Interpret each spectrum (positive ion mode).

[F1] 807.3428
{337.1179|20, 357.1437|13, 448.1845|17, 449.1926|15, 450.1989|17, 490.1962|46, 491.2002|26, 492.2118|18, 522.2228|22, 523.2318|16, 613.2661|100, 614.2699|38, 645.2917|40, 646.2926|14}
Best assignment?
Tentatively C=CC1=C(C)C(Cc2[nH]c(C3c4[nH]c(Cc5[nH]c(C=O)c(C)c5CCOC5OC(CO)C(O)C(O)C5O)c(C)c4C(=O)C3C(=O)OC)c(CCC(=O)O)c2C)NC1=O or a related isomer (C41H50N4O13, [M+H]+). Class: Tetrapyrroles and derivatives. It comes off at 4.8 min.
Ranked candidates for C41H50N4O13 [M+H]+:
  C=CC1=C(C)C(Cc2[nH]c(C3c4[nH]c(Cc5[nH]c(C=O)c(C)c5CCOC5OC(CO)C(O)C(O)C5O)c(C)c4C(=O)C3C(=O)OC)c(CCC(=O)O)c2C)NC1=O, p=0.50
  not listed, p=0.50

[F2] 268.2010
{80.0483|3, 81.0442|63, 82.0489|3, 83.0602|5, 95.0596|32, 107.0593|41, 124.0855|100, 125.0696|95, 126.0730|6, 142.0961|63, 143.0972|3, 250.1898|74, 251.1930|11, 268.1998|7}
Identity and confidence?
[M+H]+ of C14H25N3O2; best candidate, uncertain: CCCCCCCC(=O)NC(CO)Cc1cnc[nH]1. Class: Fatty Acyls. It comes off at 3.8 min.
Ranked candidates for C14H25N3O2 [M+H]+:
  CCCCCCCC(=O)NC(CO)Cc1cnc[nH]1, p=0.64
  not listed, p=0.36
Fragment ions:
  81.0442 = C4H5N2+
  83.0602 = C4H7N2+
  95.0596 = C5H7N2+
  107.0593 = C6H7N2+
  124.0855 = C6H10N3+
  125.0696 = C6H9N2O+
  142.0961 = C6H12N3O+
  250.1898 = C14H24N3O+
  268.1998 = C14H26N3O2+ (precursor)

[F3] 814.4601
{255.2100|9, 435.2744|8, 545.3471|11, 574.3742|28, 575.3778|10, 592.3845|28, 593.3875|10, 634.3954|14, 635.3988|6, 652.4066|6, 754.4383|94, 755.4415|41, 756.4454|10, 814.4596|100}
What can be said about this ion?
Precursor loses C2H4O2 to 754.4383, C6H12O6 to 634.3954. Formula: undetermined. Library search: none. It comes off at 4.0 min.

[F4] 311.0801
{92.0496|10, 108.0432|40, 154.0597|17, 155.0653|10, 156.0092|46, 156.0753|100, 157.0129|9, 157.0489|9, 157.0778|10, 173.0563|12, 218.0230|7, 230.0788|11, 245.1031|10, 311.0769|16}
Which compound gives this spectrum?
[M+H]+ of C12H14N4O4S, probably Sulfadimethoxine, COc1cc(NS(=O)(=O)c2ccc(N)cc2)nc(OC)n1. Class: Benzene and substituted derivatives. It comes off at 4.4 min.
Ranked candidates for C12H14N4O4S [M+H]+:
  Sulfadimethoxine, COc1cc(NS(=O)(=O)c2ccc(N)cc2)nc(OC)n1, p=0.78
  sulphamoprine, COc1cc(OC)nc(NS(=O)(=O)c2ccc(N)cc2)n1, p=0.09
  Sulfadoxine, COc1ncnc(NS(=O)(=O)c2ccc(N)cc2)c1OC, p=0.05
  not listed, p=0.08
Fragment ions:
  92.0496 = C6H6N+ from *c1ccc(N)cc1
  108.0432 = C6H6NO+
  154.0597 = C6H8N3O2+ from *Nc1cc(OC)nc(OC)n1
  156.0092 = C6H6NO2S+ from *S(=O)(=O)c1ccc(N)cc1
  156.0753 = C6H10N3O2+ from *Nc1cc(OC)nc(OC)n1
  245.1031 = C12H13N4O2+
  311.0769 = C12H15N4O4S+ (precursor)

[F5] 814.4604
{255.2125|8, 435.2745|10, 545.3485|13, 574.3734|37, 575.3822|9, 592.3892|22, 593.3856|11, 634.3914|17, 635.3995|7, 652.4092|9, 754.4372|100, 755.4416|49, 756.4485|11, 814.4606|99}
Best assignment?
Precursor loses C2H4O2 to 754.4372, C6H12O6 to 634.3914. Formula: undetermined. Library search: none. It comes off at 4.1 min.

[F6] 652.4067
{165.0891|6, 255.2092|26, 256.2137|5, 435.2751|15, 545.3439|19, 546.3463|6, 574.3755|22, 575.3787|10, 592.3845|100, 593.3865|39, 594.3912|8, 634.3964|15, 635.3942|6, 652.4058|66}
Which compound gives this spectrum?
C35H58NO10+; most likely C35H57NO10 as [M+H]+. No structure assigned. It comes off at 4.2 min.
Ranked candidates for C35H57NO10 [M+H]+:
  CC(=O)OC1CC(CO)CNC12OC1CC3C4CCC5CC(OC6OC(CO)C(O)C(O)C6O)CCC5(C)C4CCC3(C)C1C2C (in silico), p=0.21
  not listed, p=0.79
Fragment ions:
  165.0891 = C10H13O2+
  255.2092 = C19H27+
  435.2751 = C25H39O6+
  545.3439 = C32H49O7+
  574.3755 = C33H52NO7+
  592.3845 = C33H54NO8+
  634.3964 = C35H56NO9+
  652.4058 = C35H58NO10+ (precursor)

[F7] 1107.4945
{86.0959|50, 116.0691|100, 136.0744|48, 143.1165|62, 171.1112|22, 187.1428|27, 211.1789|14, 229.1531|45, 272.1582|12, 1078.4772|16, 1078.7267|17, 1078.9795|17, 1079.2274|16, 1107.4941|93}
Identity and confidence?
Low-mass fragments fit 116.0691 C5H10NO2+, 86.0959 C5H12N+. Often a marker: 86.0959 (leucine or isoleucine immonium); isomers are possible. Formula: undetermined. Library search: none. It comes off at 5.3 min.

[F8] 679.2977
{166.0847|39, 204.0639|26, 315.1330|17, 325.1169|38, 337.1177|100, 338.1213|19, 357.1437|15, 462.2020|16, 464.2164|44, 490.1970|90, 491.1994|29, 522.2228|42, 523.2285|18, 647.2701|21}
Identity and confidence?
[M+H]+ of C35H42N4O10; best candidate, uncertain: Hv-NCC-1, COC(=O)C1C(=O)c2c([nH]c(Cc3[nH]c(C=O)c(C)c3CCO)c2C)C1c1[nH]c(CC2NC(=O)C(C(O)CO)=C2C)c(C)c1CCC(=O)O. Class: Tetrapyrroles and derivatives. It comes off at 4.4 min.
Ranked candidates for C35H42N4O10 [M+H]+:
  Hv-NCC-1, COC(=O)C1C(=O)c2c([nH]c(Cc3[nH]c(C=O)c(C)c3CCO)c2C)C1c1[nH]c(CC2NC(=O)C(C(O)CO)=C2C)c(C)c1CCC(=O)O, p=0.68
  not listed, p=0.32
Fragment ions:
  166.0847 = C9H12NO2+
  204.0639 = C11H10NO3+
  647.2701 = C34H39N4O9+

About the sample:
Source given for the study: food metagenome
Instrument: maXis
Run details: extract: ethanol; method: C18 RP-UHPLC, Bruker maXis Impact Q-TOF, positive mode LC-MS/MS; material: food and beverage
Dataset: Global Foodomics dataset 3500
Repository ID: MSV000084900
